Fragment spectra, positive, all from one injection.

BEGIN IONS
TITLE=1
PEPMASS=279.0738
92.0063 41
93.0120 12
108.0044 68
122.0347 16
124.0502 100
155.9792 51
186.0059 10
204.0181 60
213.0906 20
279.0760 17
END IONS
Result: No formula scored well. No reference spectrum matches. RT = 2.5 min

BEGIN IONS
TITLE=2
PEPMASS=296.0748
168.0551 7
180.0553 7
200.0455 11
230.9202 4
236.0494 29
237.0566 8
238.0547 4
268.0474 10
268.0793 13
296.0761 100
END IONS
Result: Precursor loses CO to 268.0793. No formula scored well. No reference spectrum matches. RT = 2.0 min

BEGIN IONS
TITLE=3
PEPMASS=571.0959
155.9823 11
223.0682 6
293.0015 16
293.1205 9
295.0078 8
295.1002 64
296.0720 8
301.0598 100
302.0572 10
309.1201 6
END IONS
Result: No formula scored well. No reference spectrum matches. RT = 2.4 min

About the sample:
MS platform: impact HD
Run type: pooled QC
Title: Pseudo-nitzschia multistriata
Tags: Pseudo-nitzschia, Natural Products, Endometabolome, Exometabolome
